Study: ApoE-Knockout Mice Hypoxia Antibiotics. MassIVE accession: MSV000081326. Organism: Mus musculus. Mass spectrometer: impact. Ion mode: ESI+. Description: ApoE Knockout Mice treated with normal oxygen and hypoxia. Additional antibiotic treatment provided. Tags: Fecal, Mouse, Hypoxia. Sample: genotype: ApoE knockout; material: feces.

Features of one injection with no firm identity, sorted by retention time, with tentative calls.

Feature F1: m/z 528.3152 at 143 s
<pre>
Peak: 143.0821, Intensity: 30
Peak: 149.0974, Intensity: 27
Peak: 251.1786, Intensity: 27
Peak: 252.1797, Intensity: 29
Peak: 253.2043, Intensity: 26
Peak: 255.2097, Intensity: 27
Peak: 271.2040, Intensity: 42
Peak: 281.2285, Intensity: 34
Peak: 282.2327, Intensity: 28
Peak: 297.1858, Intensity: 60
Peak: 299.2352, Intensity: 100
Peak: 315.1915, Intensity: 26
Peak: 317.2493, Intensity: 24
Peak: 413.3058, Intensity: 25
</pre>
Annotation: Best ion formula, uncertain: C27H46NO9+. A better scan would help confirm this.

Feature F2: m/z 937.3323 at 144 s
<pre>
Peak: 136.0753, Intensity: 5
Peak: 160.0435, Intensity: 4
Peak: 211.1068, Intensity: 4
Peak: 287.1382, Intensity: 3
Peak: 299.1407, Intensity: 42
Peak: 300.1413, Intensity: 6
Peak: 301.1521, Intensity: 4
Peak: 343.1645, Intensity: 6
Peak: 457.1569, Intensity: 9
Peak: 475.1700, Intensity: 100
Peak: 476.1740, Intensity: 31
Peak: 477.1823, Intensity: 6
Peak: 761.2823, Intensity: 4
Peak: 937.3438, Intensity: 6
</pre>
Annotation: Tentatively Bilirubin diglucuronide, C=CC1=C(C)C(=Cc2[nH]c(Cc3[nH]c(C=C4NC(=O)C(C)=C4C=C)c(C)c3CCC(=O)OC3OC(C(=O)O)C(O)C(O)C3O)c(CCC(=O)OC3OC(C(=O)O)C(O)C(O)C3O)c2C)NC1=O or a related isomer (C45H52N4O18, [M+H]+). Class: Tetrapyrroles and derivatives.
Fragment ions: 136.0753 C8H10NO+; 343.1645 C19H23N2O4+; 937.3438 C45H53N4O18+ (precursor)
Chance of each structure for C45H52N4O18 [M+H]+: 0.30 Bilirubin diglucuronide, C=CC1=C(C)C(=Cc2[nH]c(Cc3[nH]c(C=C4NC(=O)C(C)=C4C=C)c(C)c3CCC(=O)OC3OC(C(=O)O)C(O)C(O)C3O)c(CCC(=O)OC3OC(C(=O)O)C(O)C(O)C3O)c2C)NC1=O; 0.04 C=CC1=C(C)C(OC(=O)C2OC(O)C(O)C(O)C2O)=NC1=Cc1[nH]c(Cc2[nH]c(C=C3N=C(OC(=O)C4OC(O)C(O)C(O)C4O)C(C=C)=C3C)c(C)c2CCC(=O)O)c(CCC(=O)O)c1C; 0.66 something else

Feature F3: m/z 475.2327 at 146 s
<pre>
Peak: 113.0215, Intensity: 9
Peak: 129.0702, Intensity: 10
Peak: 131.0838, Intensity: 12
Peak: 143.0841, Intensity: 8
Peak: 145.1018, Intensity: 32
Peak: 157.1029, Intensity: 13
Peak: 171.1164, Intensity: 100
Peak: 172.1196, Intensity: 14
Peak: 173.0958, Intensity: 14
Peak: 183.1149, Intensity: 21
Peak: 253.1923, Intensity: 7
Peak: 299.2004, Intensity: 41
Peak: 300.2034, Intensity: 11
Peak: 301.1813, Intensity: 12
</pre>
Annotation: Likely formula C26H34O8 ([M+H]+, ion C26H35O8+).
Fragment ions: 129.0702 C10H9+; 145.1018 C11H13+; 171.1164 C13H15+; 173.0958 C12H13O+; 299.2004 C20H27O2+; 301.1813 C19H25O3+

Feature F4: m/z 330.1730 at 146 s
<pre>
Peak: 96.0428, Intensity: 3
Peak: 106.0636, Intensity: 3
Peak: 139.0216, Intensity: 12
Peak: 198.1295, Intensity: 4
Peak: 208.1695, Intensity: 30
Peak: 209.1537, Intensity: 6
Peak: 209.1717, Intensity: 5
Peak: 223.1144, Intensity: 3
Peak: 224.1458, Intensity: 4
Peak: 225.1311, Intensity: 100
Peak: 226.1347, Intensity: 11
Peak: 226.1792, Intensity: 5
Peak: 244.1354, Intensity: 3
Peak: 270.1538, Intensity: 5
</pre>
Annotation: Best ion formula, uncertain: C16H28NO4S+. A better scan would help confirm this.
Fragment ions: 139.0216 C7H7OS+; 198.1295 C11H20NS+; 208.1695 C13H22NO+; 209.1537 C13H21O2+; 225.1311 C13H21OS+; 226.1792 C13H24NO2+

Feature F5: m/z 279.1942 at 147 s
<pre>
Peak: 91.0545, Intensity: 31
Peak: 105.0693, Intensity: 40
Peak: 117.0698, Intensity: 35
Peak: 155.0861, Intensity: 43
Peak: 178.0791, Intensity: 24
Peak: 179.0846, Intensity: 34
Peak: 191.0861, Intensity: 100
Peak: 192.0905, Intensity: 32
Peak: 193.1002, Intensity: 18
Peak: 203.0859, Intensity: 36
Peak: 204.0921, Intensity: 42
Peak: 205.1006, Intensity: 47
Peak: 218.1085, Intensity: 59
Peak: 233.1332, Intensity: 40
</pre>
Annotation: Fragments with one fitting formula: 117.0698 C9H9+, 105.0693 C8H9+, 91.0545 C7H7+. Often a marker: 91.0545 (benzyl or tropylium); isomers are possible.

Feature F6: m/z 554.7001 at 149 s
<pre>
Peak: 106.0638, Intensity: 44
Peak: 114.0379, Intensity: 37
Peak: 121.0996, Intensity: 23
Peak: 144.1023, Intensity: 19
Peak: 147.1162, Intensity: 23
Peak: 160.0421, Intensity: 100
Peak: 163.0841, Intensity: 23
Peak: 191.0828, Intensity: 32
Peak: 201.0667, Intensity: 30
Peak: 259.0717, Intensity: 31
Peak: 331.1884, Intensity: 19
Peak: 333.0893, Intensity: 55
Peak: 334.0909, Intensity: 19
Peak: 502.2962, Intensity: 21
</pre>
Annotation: Fragments with one fitting formula: 147.1162 C11H15+, 144.1023 C7H14NO2+.

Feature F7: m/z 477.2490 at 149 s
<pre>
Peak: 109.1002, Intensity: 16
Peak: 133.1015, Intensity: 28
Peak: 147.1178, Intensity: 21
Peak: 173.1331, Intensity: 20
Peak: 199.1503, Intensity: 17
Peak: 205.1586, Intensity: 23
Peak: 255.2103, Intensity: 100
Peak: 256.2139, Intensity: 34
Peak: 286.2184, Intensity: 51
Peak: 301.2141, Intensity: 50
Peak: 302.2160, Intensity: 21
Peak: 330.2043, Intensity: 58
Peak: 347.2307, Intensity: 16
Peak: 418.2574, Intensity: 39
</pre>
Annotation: Ion formula C26H37O8+; adduct and structure open. A better scan would help confirm this.

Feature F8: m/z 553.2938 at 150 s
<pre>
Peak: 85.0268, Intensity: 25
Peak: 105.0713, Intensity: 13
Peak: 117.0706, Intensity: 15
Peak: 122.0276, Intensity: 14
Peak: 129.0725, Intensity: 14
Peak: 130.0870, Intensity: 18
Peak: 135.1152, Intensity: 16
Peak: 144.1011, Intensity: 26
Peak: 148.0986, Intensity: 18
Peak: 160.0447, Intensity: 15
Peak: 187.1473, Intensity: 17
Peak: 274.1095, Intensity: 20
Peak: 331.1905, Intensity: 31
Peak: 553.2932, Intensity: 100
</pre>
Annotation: Fragments with one fitting formula: 130.0870 C6H12NO2+, 117.0706 C9H9+.

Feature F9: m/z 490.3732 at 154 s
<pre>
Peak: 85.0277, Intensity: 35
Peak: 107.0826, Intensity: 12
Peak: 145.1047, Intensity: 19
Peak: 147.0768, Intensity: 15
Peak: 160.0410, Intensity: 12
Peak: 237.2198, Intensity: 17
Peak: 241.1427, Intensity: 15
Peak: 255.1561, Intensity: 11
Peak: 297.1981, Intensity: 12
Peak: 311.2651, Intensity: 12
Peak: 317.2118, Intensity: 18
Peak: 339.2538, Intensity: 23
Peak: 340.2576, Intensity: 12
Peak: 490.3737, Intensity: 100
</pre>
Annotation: Best ion formula, uncertain: C26H52NO7+. A better scan would help confirm this.

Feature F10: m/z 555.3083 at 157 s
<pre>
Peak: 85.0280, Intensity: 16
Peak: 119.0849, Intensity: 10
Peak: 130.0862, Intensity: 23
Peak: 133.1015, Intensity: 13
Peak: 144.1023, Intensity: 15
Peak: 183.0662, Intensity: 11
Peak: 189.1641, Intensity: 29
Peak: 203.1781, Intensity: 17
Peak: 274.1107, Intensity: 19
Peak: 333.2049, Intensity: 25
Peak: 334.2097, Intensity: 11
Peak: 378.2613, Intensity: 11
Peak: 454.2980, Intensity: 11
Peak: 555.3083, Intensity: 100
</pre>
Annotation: Best ion formula, uncertain: C28H47N2O7S+. A better scan would help confirm this.
Fragment ions: 85.0280 C4H5O2+; 119.0849 C9H11+; 130.0862 C6H12NO2+; 133.1015 C10H13+; 144.1023 C7H14NO2+; 189.1641 C14H21+; 203.1781 C15H23+; 274.1107 C12H20NO4S+; 333.2049 C20H29O4+; 454.2980 C25H44NO4S+; 555.3083 C28H47N2O7S+ (precursor)

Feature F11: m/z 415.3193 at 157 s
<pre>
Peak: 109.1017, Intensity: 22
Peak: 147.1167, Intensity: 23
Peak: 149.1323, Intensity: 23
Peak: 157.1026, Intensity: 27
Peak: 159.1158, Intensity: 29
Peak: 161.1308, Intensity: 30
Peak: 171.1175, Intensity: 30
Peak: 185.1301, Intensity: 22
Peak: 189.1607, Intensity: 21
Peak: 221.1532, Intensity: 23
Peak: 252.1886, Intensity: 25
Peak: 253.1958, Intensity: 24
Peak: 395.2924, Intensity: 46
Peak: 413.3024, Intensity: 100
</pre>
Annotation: Ion formula C27H43O3+; adduct and structure open.

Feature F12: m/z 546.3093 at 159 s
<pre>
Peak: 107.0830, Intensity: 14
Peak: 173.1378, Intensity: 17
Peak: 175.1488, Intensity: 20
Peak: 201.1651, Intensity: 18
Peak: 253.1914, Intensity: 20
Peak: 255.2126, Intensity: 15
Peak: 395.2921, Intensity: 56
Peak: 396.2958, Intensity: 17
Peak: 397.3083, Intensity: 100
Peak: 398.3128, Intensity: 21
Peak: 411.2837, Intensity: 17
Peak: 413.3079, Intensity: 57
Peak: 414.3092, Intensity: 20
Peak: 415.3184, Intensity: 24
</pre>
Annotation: Ion formula C27H48NO8S+; adduct and structure open. Another ion of the same compound would help confirm this.

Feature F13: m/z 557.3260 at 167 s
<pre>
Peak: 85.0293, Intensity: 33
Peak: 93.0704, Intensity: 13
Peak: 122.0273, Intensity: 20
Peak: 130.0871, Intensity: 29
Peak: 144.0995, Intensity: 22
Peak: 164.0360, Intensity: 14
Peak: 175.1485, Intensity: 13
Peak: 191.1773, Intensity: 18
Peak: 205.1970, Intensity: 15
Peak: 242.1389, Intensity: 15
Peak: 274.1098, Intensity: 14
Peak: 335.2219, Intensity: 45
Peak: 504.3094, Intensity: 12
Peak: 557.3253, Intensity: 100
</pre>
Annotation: Fragments with one fitting formula: 93.0704 C7H9+, 85.0293 C4H5O2+.

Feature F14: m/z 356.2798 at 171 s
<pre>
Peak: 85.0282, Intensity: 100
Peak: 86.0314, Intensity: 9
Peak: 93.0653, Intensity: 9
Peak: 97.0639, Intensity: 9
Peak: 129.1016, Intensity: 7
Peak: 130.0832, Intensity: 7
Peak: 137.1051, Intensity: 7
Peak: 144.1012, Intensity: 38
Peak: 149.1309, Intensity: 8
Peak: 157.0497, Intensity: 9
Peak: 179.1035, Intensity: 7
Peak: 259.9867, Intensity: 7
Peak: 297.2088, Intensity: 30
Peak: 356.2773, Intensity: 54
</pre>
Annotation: Likely formula C20H37NO4 ([M+H]+, ion C20H38NO4+). Class: Fatty Acyls.
Fragment ions: 85.0282 C4H5O2+; 97.0639 C6H9O+; 144.1012 C7H14NO2+; 157.0497 C7H9O4+; 356.2773 C20H38NO4+ (precursor)

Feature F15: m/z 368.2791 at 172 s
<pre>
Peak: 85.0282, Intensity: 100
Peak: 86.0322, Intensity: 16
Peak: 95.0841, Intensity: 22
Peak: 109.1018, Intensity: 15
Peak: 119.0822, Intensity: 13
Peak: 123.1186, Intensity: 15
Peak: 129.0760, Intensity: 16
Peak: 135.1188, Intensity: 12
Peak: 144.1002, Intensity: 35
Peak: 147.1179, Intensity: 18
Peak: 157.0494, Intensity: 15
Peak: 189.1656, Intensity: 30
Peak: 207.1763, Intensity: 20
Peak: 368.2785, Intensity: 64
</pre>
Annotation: Ion formula C21H38NO4+; adduct and structure open.

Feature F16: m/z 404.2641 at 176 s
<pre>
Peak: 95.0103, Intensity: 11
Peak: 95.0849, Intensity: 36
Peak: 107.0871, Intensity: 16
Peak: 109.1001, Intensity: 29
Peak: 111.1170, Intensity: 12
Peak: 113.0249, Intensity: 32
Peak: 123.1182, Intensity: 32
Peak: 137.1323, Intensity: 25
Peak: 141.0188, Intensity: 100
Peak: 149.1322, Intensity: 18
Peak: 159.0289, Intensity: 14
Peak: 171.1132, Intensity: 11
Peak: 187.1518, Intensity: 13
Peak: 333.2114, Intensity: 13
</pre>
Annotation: Best ion formula, uncertain: C20H38NO7+.
Fragment ions: 95.0849 C7H11+; 109.1001 C8H13+; 111.1170 C8H15+; 137.1323 C10H17+; 141.0188 C6H5O4+; 149.1322 C11H17+; 159.0289 C6H7O5+

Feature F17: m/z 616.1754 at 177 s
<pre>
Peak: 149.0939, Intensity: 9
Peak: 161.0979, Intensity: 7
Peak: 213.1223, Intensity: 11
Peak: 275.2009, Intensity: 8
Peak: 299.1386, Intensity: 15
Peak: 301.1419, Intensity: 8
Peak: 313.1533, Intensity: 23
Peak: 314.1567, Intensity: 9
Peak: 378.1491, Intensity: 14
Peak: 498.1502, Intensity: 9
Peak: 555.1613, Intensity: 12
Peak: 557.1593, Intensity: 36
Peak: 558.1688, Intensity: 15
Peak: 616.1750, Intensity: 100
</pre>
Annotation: No confident match or formula.

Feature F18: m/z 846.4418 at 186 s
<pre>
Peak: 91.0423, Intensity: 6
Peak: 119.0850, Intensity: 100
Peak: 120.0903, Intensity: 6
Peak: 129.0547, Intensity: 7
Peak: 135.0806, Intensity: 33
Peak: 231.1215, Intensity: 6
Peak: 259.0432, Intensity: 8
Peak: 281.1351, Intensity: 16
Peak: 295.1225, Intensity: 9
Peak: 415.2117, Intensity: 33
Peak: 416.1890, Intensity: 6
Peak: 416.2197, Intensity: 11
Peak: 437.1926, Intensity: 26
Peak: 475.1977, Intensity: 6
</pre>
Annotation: Best ion formula, uncertain: C48H64NO12+. Another ion of the same compound would help confirm this.
Fragment ions: 119.0850 C9H11+; 129.0547 C6H9O3+; 135.0806 C9H11O+; 231.1215 C11H19O5+; 259.0432 C10H11O8+; 415.2117 C24H31O6+; 416.1890 C19H30NO9+; 416.2197 C27H30NO3+; 437.1926 C26H29O6+

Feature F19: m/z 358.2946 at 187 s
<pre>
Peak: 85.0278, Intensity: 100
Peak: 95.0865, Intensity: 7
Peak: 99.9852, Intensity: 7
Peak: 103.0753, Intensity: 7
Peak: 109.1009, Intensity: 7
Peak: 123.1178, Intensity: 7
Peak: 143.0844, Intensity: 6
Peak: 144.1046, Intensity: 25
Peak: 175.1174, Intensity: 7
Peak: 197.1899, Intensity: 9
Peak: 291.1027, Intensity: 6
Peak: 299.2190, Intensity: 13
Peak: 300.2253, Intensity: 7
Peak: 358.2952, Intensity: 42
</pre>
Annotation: Best ion formula, uncertain: C20H40NO4+. Class: Fatty Acyls.
Fragment ions: 85.0278 C4H5O2+; 103.0753 C5H11O2+; 109.1009 C8H13+; 143.0844 C11H11+; 197.1899 C13H25O+; 358.2952 C20H40NO4+ (precursor)

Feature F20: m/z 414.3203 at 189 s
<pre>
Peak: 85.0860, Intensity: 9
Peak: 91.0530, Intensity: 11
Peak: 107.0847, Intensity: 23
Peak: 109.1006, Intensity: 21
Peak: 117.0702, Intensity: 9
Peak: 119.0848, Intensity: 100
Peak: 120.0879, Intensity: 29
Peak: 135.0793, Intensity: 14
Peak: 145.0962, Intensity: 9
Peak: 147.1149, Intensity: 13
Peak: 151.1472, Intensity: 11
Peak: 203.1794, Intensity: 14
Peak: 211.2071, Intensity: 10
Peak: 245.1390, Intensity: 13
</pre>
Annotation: Best ion formula, uncertain: C23H44NO5+.
Fragment ions: 107.0847 C8H11+; 109.1006 C8H13+; 117.0702 C9H9+; 119.0848 C9H11+; 135.0793 C9H11O+; 151.1472 C11H19+; 203.1794 C15H23+; 245.1390 C12H21O5+

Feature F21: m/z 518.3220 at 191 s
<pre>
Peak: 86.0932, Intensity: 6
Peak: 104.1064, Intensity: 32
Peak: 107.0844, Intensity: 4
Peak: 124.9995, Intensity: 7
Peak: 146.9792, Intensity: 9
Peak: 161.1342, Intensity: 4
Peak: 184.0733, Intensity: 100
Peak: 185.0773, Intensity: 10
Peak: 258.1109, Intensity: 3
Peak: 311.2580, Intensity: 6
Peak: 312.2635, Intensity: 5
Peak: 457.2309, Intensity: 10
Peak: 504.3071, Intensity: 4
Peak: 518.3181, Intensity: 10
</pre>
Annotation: Probably LPC 18:3, C26H48NO7P, as [M+H]+.
Fragment ions: 104.1064 C5H14NO+; 124.9995 C2H6O4P+; 184.0733 C5H15NO4P+; 311.2580 C19H35O3+; 518.3181 C26H49NO7P+ (precursor)

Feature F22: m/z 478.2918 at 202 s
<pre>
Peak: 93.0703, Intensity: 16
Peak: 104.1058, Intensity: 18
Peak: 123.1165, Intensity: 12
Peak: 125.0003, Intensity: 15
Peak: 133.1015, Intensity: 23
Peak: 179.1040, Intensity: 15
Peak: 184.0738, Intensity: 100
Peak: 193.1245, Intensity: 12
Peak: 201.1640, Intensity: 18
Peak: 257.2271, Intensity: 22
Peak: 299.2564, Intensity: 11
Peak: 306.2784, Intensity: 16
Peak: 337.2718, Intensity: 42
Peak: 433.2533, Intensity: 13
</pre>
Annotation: Best ion formula, uncertain: C23H45NO7P+. Class: Glycerophospholipids.
Fragment ions: 93.0703 C7H9+; 123.1165 C9H15+; 125.0003 C2H6O4P+; 133.1015 C10H13+; 184.0738 C5H15NO4P+; 201.1640 C15H21+; 257.2271 C19H29+; 299.2564 C18H35O3+; 306.2784 C20H36NO+; 337.2718 C21H37O3+

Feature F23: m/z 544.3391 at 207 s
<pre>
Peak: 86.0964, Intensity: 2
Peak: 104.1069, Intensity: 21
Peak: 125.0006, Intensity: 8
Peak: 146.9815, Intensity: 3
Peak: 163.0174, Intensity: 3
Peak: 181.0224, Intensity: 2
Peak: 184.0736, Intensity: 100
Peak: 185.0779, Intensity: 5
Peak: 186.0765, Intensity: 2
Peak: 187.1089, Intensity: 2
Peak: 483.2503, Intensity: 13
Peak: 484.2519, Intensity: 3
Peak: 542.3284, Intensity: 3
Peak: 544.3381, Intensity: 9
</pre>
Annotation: Probably LPC 20:4, C28H50NO7P, as [M+H]+.
Fragment ions: 104.1069 C5H14NO+; 125.0006 C2H6O4P+; 184.0736 C5H15NO4P+; 544.3381 C28H51NO7P+ (precursor)

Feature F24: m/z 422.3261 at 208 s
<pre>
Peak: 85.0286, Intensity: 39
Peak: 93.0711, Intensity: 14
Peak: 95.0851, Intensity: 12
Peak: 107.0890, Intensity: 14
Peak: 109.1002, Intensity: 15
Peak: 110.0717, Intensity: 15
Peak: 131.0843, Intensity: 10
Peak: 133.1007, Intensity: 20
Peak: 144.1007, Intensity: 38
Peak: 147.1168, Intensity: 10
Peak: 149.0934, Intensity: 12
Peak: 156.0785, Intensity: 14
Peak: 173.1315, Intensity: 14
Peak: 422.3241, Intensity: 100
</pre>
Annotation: Ion formula C25H44NO4+; adduct and structure open.

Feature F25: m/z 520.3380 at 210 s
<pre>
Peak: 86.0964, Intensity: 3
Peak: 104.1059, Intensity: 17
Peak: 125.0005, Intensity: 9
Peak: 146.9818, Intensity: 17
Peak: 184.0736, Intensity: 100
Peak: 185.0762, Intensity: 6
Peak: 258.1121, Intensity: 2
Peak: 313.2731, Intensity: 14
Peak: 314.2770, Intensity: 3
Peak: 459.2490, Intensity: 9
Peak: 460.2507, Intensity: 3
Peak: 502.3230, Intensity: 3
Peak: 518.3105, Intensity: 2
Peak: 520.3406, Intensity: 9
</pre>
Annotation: A weak lead: LPC 18:2, C26H50NO7P, [M+H]+.
Fragment ions: 104.1059 C5H14NO+; 125.0005 C2H6O4P+; 184.0736 C5H15NO4P+; 313.2731 C19H37O3+; 520.3406 C26H51NO7P+ (precursor)

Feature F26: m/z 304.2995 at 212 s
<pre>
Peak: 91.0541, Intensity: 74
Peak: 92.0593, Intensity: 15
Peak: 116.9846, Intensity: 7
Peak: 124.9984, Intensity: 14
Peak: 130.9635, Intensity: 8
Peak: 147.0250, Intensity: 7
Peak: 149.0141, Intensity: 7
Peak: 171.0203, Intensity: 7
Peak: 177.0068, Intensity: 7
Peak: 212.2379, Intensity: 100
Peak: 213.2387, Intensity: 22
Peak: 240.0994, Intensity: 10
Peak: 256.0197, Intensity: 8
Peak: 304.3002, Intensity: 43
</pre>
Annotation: Ion formula C21H38N+; adduct and structure open. Class: Benzene and substituted derivatives. A better scan would help confirm this.
Fragment ions: 91.0541 C7H7+; 212.2379 C14H30N+ (loss of C7H8); 304.3002 C21H38N+ (precursor)

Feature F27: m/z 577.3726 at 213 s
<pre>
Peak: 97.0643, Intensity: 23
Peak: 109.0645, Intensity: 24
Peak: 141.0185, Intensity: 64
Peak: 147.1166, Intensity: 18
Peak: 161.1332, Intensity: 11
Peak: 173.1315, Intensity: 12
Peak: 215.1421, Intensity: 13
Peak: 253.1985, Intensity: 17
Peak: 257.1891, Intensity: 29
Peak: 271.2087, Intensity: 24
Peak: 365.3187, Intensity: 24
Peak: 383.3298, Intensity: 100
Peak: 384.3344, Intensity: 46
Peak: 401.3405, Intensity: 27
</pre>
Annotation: Likely formula C33H52O8 ([M+H]+, ion C33H53O8+). Class: Steroids and steroid derivatives.
Fragment ions: 97.0643 C6H9O+; 109.0645 C7H9O+; 141.0185 C6H5O4+; 147.1166 C11H15+; 161.1332 C12H17+; 173.1315 C13H17+; 215.1421 C15H19O+; 257.1891 C18H25O+; 365.3187 C27H41+; 383.3298 C27H43O+; 401.3405 C27H45O2+

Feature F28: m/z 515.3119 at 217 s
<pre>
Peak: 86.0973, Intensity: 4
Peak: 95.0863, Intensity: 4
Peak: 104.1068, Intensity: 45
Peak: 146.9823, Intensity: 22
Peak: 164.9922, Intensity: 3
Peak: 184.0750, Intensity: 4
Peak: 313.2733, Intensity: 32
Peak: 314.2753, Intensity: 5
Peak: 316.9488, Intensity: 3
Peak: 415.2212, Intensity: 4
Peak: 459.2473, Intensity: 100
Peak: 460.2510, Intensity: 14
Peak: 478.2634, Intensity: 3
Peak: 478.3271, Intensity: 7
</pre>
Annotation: Mass differences fit C4H8 to 459.2473. Fragments with one fitting formula: 104.1068 C5H14NO+. Often a marker: 104.1068 (choline); isomers are possible.

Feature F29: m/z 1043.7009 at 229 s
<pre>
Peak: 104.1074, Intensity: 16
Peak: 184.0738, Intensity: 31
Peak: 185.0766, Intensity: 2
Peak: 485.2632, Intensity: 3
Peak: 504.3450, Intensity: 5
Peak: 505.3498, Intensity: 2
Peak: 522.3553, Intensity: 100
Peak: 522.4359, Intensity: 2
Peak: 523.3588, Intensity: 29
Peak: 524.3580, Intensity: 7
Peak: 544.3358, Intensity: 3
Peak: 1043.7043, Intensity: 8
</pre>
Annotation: Ion formula C52H105N2O14P2+; adduct and structure open. Much of the strong signal is not assigned to this ion.
